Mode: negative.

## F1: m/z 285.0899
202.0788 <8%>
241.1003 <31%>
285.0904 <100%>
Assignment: Likely formula C14H19ClO4 ([M-H]-, ion C14H18ClO4-). A better scan would help confirm this.
Annotated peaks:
285.0904 C14H18ClO4- (precursor)
241.1003 C13H18ClO2-

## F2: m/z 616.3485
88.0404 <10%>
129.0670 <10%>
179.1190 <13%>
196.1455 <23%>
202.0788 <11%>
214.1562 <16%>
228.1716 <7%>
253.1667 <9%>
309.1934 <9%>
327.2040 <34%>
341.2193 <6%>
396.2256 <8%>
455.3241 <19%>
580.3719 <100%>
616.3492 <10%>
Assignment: Tentative composition C29H51ClN5O7-.
Annotated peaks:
616.3492 C29H51ClN5O7- (precursor)
580.3719 C29H50N5O7-
455.3241 C23H43N4O5-
396.2256 C18H30N5O5-
341.2193 C16H29N4O4-
327.2040 C15H27N4O4-
309.1934 C15H25N4O3-
253.1667 C12H21N4O2-
228.1716 C11H22N3O2-
214.1562 C10H20N3O2-
196.1455 C10H18N3O-
179.1190 C10H15N2O-
129.0670 C5H9N2O2-
88.0404 C3H6NO2-

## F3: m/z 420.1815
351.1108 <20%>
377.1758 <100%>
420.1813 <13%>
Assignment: Likely formula C25H27NO5 ([M-H]-, ion C25H26NO5-). A better scan would help confirm this.
Annotated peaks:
420.1813 C25H26NO5- (precursor)
377.1758 C24H25O4-
351.1108 C20H17NO5-•

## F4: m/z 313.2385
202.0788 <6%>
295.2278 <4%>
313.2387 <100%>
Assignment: Ion formula C18H33O4-; adduct and structure open. A better scan would help confirm this.

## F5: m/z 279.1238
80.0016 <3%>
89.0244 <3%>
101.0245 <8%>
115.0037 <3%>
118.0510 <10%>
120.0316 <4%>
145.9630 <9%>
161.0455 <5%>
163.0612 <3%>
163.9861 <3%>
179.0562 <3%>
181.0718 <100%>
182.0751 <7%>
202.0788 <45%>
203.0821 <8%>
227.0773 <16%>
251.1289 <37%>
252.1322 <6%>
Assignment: Ion formula C15H19O5-; adduct and structure open. A better scan would help confirm this. Some main peaks are unassigned, so the spectrum may be mixed.

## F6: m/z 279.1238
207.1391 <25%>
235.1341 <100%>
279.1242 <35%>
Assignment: Ion formula C15H19O5-; adduct and structure open.
Annotated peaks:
279.1242 C15H19O5- (precursor)
235.1341 C14H19O3-
207.1391 C13H19O2-

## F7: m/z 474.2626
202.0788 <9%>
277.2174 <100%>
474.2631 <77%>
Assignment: Probably LPE 18:3, C23H42NO7P, as [M-H]-.
Annotated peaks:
474.2631 C23H41NO7P- (precursor)
277.2174 C18H29O2-

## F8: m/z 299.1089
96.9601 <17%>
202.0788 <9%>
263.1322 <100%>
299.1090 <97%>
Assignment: Tentative composition C12H24ClO4S-.
Annotated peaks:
299.1090 C12H24ClO4S- (precursor)
263.1322 C12H23O4S-
96.9601 HO4S-
